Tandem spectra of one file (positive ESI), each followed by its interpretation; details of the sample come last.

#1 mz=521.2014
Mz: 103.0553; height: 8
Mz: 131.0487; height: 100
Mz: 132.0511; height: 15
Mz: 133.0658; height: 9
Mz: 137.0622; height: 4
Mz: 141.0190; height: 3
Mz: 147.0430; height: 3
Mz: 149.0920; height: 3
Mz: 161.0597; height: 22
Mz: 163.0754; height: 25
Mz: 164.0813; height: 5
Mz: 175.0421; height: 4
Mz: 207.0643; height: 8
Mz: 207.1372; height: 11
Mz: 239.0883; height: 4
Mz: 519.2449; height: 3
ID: Ion formula C26H33O11+; adduct and structure open. A better scan would help confirm this. Estimated probability 0.91. Observed at 3.3 min.
Assigned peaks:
103.0553 = C8H7+
131.0487 = C9H7O+
133.0658 = C9H9O+
161.0597 = C10H9O2+
163.0754 = C10H11O2+
207.1372 = C13H19O2+
Structure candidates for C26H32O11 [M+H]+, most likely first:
Dehydrodiconiferyl alcohol 4-O-beta-D-glucopyranoside, COc1cc(C2Oc3c(OC)cc(C=CCO)cc3C2CO)ccc1OC1OC(CO)C(O)C(O)C1O: 15%
other: 85%

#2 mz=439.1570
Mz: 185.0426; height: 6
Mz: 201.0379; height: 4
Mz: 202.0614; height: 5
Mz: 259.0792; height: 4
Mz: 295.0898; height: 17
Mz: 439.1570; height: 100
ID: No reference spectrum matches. Formula: undetermined. Observed at 2.9 min.

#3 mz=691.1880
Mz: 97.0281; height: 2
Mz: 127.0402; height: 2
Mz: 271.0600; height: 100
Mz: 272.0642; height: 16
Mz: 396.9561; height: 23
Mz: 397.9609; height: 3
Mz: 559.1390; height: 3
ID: Ion formula probably C32H35O17+. Estimated probability 0.50. Observed at 4.5 min.
Assigned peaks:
271.0600 = C15H11O5+

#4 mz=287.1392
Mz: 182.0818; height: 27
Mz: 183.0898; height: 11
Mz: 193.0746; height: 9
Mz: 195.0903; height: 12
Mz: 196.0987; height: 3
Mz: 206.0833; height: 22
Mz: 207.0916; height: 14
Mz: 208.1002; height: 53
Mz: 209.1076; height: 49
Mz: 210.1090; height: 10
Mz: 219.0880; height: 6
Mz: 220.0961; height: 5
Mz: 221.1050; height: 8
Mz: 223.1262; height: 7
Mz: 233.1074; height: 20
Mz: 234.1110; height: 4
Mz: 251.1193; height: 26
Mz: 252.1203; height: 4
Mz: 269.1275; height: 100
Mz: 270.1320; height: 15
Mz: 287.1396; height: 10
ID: Likely formula C16H18N2O3 ([M+H]+, ion C16H19N2O3+). Likely class: Harmala alkaloids. Estimated probability 1.00. Observed at 3.2 min.
Assigned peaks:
182.0818 = C9H12NO3+
183.0898 = C9H13NO3+•
206.0833 = C14H10N2+•
207.0916 = C14H11N2+ (loss of C2H8O3)
208.1002 = C14H12N2+•
209.1076 = C14H13N2+ (loss of C2H6O3)
220.0961 = C12H14NO3+ (loss of C4H5N)
233.1074 = C16H13N2+ (loss of 3 H2O)
287.1396 = C16H19N2O3+ (precursor)
Structure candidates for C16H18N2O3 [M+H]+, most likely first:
5-(9H-pyrido[3,4-b]indol-1-yl)pentane-1,2,5-triol, OCC(O)CCC(O)c1nccc2c1[nH]c1ccccc12 (in silico): 7%
CC(C(O)CO)C(O)c1nccc2c1[nH]c1ccccc12 (in silico): 5%
OCC(O)C(O)CCc1nccc2c1[nH]c1ccccc12 (in silico): 3%
other: 85%

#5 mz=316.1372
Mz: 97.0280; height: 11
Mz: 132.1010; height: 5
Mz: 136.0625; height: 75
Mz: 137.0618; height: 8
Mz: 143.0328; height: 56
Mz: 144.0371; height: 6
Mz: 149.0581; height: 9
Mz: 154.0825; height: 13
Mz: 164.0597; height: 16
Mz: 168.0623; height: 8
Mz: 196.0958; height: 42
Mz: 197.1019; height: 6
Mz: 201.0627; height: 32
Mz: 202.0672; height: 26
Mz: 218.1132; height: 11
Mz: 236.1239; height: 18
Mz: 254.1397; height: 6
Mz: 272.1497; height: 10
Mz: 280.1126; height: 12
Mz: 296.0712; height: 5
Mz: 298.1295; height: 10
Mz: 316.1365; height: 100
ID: Ion formula C12H23NNaO7+; adduct and structure open. A better scan would help confirm this. Observed at 0.4 min.

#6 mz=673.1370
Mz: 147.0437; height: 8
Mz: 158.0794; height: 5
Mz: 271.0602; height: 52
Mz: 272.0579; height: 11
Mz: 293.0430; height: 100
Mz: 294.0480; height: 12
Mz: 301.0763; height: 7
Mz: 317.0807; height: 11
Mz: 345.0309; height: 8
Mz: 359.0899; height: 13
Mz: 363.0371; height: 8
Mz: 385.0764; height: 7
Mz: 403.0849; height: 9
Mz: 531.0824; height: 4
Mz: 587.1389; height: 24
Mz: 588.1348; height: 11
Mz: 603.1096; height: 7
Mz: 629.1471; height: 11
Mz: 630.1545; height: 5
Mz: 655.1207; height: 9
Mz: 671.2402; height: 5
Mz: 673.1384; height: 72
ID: [M+Na]+ of C29H30O17; a weak lead is Malonylapiin, O=C(O)CC(=O)OCC1OC(Oc2cc(O)c3c(=O)cc(-c4ccc(O)cc4)oc3c2)C(OC2OCC(O)(CO)C2O)C(O)C1O or something close to it. Likely class: Flavonoids. Estimated probability 0.52. Observed at 4.3 min.
Assigned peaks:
147.0437 = C9H7O2+
271.0602 = C15H11O5+
293.0430 = C15H10NaO5+
301.0763 = C9H17O11+
317.0807 = C20H13O4+
359.0899 = C20H16NaO5+
363.0371 = C7H16NaO15+
385.0764 = C16H17O11+
403.0849 = C14H20NaO12+
587.1389 = C26H28NaO14+ (loss of C3H2O3)
588.1348 = C24H28O17+•
629.1471 = C28H30NaO15+ (loss of CO2)
673.1384 = C29H30NaO17+ (precursor)
Structure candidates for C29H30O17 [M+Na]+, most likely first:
Malonylapiin, O=C(O)CC(=O)OCC1OC(Oc2cc(O)c3c(=O)cc(-c4ccc(O)cc4)oc3c2)C(OC2OCC(O)(CO)C2O)C(O)C1O: 11%
other: 89%

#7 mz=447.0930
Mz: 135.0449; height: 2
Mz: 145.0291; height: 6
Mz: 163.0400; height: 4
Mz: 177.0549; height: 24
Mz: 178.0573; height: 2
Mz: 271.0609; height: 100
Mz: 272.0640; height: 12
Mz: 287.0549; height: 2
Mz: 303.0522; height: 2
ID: [M+H]+ of C21H18O11; probably apigenin-7-O-glucuronide, O=C(O)C1OC(Oc2cc(O)c3c(=O)cc(-c4ccc(O)cc4)oc3c2)C(O)C(O)C1O or a near isomer. Likely class: Flavonoids. Estimated probability 0.74. Observed at 4.1 min.
Assigned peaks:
145.0291 = C9H5O2+
163.0400 = C9H7O3+
177.0549 = C10H9O3+
271.0609 = C15H11O5+
Structure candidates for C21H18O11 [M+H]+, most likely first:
apigenin-7-O-glucuronide, O=C(O)C1OC(Oc2cc(O)c3c(=O)cc(-c4ccc(O)cc4)oc3c2)C(O)C(O)C1O: 18%
baicalin, O=C(O)C1OC(Oc2cc3oc(-c4ccccc4)cc(=O)c3c(O)c2O)C(O)C(O)C1O: 8%
other: 74%

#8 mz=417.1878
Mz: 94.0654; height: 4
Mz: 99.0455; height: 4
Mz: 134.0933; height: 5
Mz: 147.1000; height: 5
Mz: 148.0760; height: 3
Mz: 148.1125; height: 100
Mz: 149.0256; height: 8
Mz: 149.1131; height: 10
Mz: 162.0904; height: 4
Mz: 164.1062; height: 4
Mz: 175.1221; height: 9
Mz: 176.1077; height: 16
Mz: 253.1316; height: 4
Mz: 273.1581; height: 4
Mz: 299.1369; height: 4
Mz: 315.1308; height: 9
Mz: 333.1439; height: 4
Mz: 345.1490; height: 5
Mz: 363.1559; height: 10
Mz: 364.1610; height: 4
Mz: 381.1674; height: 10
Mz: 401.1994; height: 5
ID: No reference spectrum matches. Formula: undetermined. Losses from the precursor: 3 H2O to 363.1559. Small ions: 148.1125 C10H14N+. Observed at 0.8 min.

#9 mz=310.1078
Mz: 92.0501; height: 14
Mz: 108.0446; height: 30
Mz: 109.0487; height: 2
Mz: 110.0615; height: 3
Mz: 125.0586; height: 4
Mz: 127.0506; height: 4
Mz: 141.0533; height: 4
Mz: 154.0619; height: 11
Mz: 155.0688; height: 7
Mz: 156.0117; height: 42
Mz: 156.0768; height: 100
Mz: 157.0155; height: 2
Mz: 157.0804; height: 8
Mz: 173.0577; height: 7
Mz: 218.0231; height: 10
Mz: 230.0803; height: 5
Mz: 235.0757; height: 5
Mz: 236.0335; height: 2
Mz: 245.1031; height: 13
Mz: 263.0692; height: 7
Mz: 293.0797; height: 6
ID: Ion formula C18H16NO4+; adduct and structure open. A better scan would help confirm this. Observed at 4.3 min.

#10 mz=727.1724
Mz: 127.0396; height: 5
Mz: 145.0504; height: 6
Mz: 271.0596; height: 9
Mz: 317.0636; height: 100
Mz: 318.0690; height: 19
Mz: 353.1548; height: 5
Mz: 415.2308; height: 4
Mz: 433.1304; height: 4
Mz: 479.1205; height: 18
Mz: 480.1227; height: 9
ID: Likely formula C31H34O20 ([M+H]+, ion C31H35O20+). Observed at 3.5 min.

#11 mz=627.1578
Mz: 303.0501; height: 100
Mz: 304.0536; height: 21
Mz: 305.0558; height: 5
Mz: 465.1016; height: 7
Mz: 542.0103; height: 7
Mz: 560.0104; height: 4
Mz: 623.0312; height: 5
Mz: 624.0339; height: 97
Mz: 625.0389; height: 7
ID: Ion formula probably C27H31O17+. Observed at 3.1 min.

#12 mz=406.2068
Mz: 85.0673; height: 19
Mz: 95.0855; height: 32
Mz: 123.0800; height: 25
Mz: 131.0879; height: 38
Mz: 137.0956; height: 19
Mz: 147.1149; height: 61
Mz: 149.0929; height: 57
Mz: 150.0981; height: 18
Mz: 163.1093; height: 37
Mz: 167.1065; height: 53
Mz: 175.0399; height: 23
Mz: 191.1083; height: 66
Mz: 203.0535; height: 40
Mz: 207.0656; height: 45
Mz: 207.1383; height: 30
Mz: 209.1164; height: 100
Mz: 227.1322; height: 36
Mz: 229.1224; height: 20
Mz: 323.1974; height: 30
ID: Ion formula C18H32NO9+; adduct and structure open. A better scan would help confirm this. Observed at 3.2 min.

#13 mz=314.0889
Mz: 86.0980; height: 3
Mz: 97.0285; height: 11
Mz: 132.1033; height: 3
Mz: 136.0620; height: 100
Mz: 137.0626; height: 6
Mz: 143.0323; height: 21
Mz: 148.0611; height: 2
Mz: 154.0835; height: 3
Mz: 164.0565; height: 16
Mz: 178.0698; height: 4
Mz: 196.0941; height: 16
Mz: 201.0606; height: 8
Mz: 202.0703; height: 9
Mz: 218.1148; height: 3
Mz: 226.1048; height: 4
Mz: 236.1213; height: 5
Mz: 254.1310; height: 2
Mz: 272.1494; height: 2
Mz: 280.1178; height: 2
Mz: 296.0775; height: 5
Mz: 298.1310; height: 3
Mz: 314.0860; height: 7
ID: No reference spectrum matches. Candidate ion formulas, none certain: C14H12N5O4+, score 0.41. Small ions: 164.0565 C6H6N5O+, 136.0620 C5H6N5+, 97.0285 C5H5O2+. Observed at 0.4 min.

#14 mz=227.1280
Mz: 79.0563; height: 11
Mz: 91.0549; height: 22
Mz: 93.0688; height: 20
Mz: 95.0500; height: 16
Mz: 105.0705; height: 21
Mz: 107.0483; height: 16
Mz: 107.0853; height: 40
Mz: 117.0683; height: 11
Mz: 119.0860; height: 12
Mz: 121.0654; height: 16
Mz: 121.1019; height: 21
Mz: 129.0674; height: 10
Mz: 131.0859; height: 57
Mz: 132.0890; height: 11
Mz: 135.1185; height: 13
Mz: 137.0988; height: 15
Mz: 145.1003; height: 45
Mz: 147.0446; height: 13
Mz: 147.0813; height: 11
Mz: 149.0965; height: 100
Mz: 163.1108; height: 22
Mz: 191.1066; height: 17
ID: [M+H]+ of C12H18O4; best candidate, uncertain: 12-hydroxyjasmonic acid, O=C(O)CC1CCC(=O)C1CC=CCCO. Likely class: Fatty Acyls. Estimated probability 0.54. Observed at 3.2 min.
Assigned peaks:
91.0549 = C7H7+
95.0500 = C6H7O+
105.0705 = C8H9+
107.0483 = C7H7O+
107.0853 = C8H11+
119.0860 = C9H11+
121.0654 = C8H9O+
121.1019 = C9H13+
131.0859 = C10H11+ (loss of C2H8O4)
147.0446 = C9H7O2+ (loss of C3H12O2)
147.0813 = C10H11O+ (loss of C2H8O3)
149.0965 = C10H13O+ (loss of C2H6O3)
191.1066 = C12H15O2+ (loss of 2 H2O)
Structure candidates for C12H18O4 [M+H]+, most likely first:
12-hydroxyjasmonic acid, O=C(O)CC1CCC(=O)C1CC=CCCO: 54%
4'-hydroxyjasmonic acid, CC(O)C=CCC1C(=O)CCC1CC(=O)O: 7%
8-hydroxyjasmonic acid, CCC=CC(O)C1C(=O)CCC1CC(=O)O: 3%
other: 36%

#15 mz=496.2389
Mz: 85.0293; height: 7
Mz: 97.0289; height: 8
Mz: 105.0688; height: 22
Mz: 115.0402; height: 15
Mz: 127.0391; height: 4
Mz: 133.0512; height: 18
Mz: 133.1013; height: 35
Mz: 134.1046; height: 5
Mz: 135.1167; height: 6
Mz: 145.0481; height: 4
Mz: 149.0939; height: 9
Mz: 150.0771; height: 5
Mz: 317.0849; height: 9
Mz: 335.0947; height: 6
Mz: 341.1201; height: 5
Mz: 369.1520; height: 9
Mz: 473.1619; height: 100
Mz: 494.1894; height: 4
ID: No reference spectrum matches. Formula: undetermined. Small ions: 135.1167 C10H15+, 133.1013 C10H13+, 133.0512 C6H5N4+, 97.0289 C5H5O2+. Observed at 3.4 min.

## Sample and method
Source given for the study: food metagenome
Mass spectrometer: maXis
Preparation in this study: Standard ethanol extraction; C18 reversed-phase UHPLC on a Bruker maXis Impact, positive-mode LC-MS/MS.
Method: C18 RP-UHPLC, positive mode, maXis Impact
Extract: ethanol
Project: GFOP - Food - Plate10 complex condiments
